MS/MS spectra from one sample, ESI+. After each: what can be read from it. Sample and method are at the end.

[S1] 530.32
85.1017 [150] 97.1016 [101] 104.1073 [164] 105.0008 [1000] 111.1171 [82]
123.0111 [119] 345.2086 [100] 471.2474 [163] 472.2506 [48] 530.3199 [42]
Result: Small ions: 111.1171 C8H15+, 104.1073 C5H14NO+, 97.1016 C7H13+, 85.1017 C6H13+. No formula scored well. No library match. Observed at 1394 s.

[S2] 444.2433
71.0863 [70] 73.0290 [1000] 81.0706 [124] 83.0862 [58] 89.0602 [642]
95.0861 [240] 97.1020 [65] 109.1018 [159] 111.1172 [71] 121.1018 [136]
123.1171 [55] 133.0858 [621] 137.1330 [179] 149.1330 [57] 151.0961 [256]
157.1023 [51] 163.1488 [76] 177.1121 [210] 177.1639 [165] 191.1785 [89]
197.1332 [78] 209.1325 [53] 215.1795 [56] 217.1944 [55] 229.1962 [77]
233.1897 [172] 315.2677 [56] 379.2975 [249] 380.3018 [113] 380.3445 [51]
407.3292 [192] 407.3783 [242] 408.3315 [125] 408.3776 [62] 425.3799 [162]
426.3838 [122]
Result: Small ions: 163.1488 C12H19+, 157.1023 C12H13+, 149.1330 C11H17+, 137.1330 C10H17+, 123.1171 C9H15+, 121.1018 C9H13+, 111.1172 C8H15+, 109.1018 C8H13+, 97.1020 C7H13+, 95.0861 C7H11+, 89.0602 C4H9O2+, 83.0862 C6H11+, 81.0706 C6H9+, 73.0290 C3H5O2+, 71.0863 C5H11+. No formula scored well. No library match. Observed at 1395 s.

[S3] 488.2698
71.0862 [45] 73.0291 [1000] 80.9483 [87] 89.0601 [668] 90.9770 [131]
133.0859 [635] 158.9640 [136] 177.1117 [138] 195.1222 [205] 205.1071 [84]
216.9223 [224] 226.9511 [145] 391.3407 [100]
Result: Small ions: 89.0601 C4H9O2+, 73.0291 C3H5O2+. No formula scored well. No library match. Observed at 1396 s.

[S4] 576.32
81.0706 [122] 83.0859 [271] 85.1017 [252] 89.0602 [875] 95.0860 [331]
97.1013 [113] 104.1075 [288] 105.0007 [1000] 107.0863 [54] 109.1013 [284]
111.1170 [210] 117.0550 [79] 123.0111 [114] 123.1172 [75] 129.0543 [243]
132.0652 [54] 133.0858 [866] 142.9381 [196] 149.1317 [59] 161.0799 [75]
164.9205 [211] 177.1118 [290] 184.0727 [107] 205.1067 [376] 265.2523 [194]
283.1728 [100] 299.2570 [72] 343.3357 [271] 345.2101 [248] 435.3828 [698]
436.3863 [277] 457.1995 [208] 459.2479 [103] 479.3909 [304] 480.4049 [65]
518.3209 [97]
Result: Small ions: 123.1172 C9H15+, 117.0550 C5H9O3+, 111.1170 C8H15+, 109.1013 C8H13+, 107.0863 C8H11+, 104.1075 C5H14NO+, 97.1013 C7H13+, 95.0860 C7H11+, 89.0602 C4H9O2+, 85.1017 C6H13+, 83.0859 C6H11+, 81.0706 C6H9+. No formula scored well. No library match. Observed at 1405 s.

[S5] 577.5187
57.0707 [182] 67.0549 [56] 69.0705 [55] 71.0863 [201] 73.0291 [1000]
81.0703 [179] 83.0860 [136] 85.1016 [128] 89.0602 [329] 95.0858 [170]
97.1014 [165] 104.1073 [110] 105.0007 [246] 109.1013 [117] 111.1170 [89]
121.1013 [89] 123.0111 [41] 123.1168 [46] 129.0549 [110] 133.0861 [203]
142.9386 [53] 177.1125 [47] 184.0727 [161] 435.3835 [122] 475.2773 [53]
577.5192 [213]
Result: Small ions: 133.0861 C6H13O3+, 129.0549 C6H9O3+, 121.1013 C9H13+, 111.1170 C8H15+, 109.1013 C8H13+, 104.1073 C5H14NO+, 97.1014 C7H13+, 95.0858 C7H11+, 89.0602 C4H9O2+, 85.1016 C6H13+, 83.0860 C6H11+, 81.0703 C6H9+, 73.0291 C3H5O2+, 71.0863 C5H11+, 69.0705 C5H9+, 67.0549 C5H7+, 57.0707 C4H9+. No formula scored well. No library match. Observed at 1407 s.

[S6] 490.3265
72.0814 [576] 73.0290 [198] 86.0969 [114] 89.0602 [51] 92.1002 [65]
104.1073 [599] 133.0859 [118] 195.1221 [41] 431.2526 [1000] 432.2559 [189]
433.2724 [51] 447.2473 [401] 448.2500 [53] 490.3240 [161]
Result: Small ions: 104.1073 C5H14NO+, 89.0602 C4H9O2+, 86.0969 C5H12N+, 73.0290 C3H5O2+, 72.0814 C4H10N+. No formula scored well. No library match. Observed at 1408 s.

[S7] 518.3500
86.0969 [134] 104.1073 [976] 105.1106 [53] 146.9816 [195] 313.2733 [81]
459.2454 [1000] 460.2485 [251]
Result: Small ions: 104.1073 C5H14NO+, 86.0969 C5H12N+. No formula scored well. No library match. Observed at 1410 s.

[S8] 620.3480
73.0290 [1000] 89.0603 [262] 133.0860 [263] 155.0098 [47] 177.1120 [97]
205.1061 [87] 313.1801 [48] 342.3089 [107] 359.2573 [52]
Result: Small ions: 89.0603 C4H9O2+, 73.0290 C3H5O2+. No formula scored well. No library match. Observed at 1410 s.

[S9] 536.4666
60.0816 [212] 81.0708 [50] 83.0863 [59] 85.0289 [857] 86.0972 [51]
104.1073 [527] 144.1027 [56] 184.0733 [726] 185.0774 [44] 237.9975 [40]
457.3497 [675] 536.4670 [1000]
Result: Small ions: 144.1027 C7H14NO2+, 104.1073 C5H14NO+, 86.0972 C5H12N+, 85.0289 C4H5O2+, 83.0863 C6H11+, 60.0816 C3H10N+. No formula scored well. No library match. Observed at 1411 s.

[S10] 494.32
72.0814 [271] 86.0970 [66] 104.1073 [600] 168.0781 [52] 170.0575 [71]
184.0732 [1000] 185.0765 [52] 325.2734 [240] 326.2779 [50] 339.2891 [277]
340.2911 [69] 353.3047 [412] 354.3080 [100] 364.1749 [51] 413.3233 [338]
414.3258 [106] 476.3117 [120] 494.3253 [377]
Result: Small ions: 104.1073 C5H14NO+, 86.0970 C5H12N+, 72.0814 C4H10N+. No formula scored well. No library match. Observed at 1414 s.

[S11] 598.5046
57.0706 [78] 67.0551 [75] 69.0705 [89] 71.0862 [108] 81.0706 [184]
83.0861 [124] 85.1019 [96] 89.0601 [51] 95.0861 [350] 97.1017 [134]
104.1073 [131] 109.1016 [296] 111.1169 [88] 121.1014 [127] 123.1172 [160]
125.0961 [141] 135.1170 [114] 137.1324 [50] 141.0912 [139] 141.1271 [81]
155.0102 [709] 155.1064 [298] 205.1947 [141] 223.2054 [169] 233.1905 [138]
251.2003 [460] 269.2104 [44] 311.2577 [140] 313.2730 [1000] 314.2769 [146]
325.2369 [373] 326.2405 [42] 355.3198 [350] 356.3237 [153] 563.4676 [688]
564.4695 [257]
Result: Small ions: 141.0912 C8H13O2+, 137.1324 C10H17+, 135.1170 C10H15+, 123.1172 C9H15+, 121.1014 C9H13+, 111.1169 C8H15+, 109.1016 C8H13+, 104.1073 C5H14NO+, 97.1017 C7H13+, 95.0861 C7H11+, 89.0601 C4H9O2+, 85.1019 C6H13+, 83.0861 C6H11+, 81.0706 C6H9+, 71.0862 C5H11+, 69.0705 C5H9+, 67.0551 C5H7+, 57.0706 C4H9+. No formula scored well. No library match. Observed at 1418 s.

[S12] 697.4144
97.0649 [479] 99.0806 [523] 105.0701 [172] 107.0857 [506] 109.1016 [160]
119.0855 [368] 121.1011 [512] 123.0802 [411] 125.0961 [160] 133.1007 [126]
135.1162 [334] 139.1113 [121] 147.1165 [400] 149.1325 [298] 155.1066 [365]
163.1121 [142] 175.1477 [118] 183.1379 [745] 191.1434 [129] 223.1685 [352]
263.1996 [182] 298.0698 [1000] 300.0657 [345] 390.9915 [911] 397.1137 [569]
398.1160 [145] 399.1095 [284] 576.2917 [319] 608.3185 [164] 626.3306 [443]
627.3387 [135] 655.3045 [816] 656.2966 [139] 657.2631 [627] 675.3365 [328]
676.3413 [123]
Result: Small ions: 163.1121 C11H15O+, 149.1325 C11H17+, 121.1011 C9H13+, 119.0855 C9H11+, 109.1016 C8H13+, 107.0857 C8H11+, 105.0701 C8H9+, 99.0806 C6H11O+, 97.0649 C6H9O+. No formula scored well. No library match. Observed at 1424 s.

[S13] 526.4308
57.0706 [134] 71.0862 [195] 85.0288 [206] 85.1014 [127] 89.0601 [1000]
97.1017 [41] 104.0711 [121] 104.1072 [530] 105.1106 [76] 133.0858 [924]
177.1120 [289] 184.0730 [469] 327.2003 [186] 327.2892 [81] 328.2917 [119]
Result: Small ions: 104.1072 C5H14NO+, 104.0711 C4H10NO2+, 89.0601 C4H9O2+, 85.1014 C6H13+, 85.0288 C4H5O2+, 71.0862 C5H11+, 57.0706 C4H9+. No formula scored well. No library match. Observed at 1428 s.

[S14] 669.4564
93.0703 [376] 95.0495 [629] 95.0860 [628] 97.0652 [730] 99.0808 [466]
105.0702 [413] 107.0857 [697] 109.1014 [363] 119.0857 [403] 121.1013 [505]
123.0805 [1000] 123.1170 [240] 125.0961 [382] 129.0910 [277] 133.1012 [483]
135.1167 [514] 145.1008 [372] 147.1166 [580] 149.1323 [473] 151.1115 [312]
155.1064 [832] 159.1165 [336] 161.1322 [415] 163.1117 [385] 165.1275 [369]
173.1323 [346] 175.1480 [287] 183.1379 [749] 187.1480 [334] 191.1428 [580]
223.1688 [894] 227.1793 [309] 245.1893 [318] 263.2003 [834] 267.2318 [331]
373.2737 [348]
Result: Small ions: 173.1323 C13H17+, 149.1323 C11H17+, 147.1166 C11H15+, 135.1167 C10H15+, 133.1012 C10H13+, 123.1170 C9H15+, 123.0805 C8H11O+, 121.1013 C9H13+, 119.0857 C9H11+, 109.1014 C8H13+, 107.0857 C8H11+, 105.0702 C8H9+, 99.0808 C6H11O+, 97.0652 C6H9O+, 95.0860 C7H11+, 95.0495 C6H7O+, 93.0703 C7H9+. No formula scored well. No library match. Observed at 1433 s.

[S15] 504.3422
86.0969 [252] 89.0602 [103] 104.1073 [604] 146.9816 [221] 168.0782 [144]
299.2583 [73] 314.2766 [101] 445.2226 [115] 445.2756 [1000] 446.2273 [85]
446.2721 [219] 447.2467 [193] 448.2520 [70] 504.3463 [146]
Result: Small ions: 104.1073 C5H14NO+, 89.0602 C4H9O2+, 86.0969 C5H12N+. No formula scored well. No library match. Observed at 1436 s.

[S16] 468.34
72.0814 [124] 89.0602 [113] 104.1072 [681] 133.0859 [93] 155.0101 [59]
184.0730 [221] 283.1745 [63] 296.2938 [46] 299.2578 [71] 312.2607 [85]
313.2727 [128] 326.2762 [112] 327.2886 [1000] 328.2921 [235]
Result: Small ions: 104.1072 C5H14NO+, 89.0602 C4H9O2+, 72.0814 C4H10N+. No formula scored well. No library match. Observed at 1439 s.

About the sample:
Organism: Theonella swinhoei
MS platform: Q Exactive
Study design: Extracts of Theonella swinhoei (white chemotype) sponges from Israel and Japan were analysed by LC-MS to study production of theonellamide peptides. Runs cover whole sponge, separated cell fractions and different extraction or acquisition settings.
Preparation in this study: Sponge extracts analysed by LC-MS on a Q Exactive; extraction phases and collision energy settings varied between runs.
Project: Theonella swinhoei (white chemotype)
